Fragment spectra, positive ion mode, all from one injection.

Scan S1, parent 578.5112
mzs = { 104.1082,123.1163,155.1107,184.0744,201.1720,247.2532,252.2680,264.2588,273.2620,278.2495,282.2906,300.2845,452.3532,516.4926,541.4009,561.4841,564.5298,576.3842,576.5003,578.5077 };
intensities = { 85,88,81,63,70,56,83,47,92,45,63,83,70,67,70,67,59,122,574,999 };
The ion is C34H69NNaO4+. Another ion of the same compound would help confirm this. It comes off at 388 s.

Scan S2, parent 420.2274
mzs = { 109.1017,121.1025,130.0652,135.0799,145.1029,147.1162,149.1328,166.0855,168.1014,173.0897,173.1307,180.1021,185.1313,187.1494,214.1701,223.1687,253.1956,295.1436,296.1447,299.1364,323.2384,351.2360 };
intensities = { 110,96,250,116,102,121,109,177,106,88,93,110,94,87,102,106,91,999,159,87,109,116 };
Best ion formula, uncertain: C25H30N3O3+. It comes off at 157 s.
Peak assignments: 109.1017 C8H13+; 130.0652 C9H8N+; 135.0799 C9H11O+; 147.1162 C11H15+; 149.1328 C11H17+; 166.0855 C9H12NO2+; 168.1014 C9H14NO2+; 180.1021 C10H14NO2+; 185.1313 C14H17+; 214.1701 C16H22+•; 223.1687 C14H23O2+; 295.1436 C18H19N2O2+

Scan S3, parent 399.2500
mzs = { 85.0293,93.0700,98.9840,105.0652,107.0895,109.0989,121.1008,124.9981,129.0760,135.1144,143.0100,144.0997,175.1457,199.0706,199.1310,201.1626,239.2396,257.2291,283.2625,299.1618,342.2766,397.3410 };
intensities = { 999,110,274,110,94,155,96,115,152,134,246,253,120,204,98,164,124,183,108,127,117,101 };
C23H36NaO4+; most likely C23H36O4 as [M+Na]+. No structure assigned. It comes off at 237 s.

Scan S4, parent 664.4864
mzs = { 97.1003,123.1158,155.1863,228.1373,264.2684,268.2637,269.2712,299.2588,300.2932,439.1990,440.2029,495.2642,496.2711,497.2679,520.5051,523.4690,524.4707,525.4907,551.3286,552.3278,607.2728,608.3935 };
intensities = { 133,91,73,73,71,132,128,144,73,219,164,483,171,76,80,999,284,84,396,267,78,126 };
Low-mass fragments fit 123.1158 C9H15+, 97.1003 C7H13+. It comes off at 402 s.

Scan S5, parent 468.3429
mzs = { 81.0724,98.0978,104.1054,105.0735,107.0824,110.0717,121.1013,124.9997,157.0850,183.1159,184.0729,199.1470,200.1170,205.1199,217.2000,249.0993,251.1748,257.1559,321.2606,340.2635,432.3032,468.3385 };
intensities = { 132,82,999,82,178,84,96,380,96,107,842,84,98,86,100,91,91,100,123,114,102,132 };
Best ion formula, uncertain: C23H51NO6P+. It comes off at 208 s.

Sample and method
Sample origin: Mus musculus
Instrument: impact
Material: feces
Genotype: ApoE knockout
Study: ApoE-Knockout Mice Hypoxia Antibiotics
Repository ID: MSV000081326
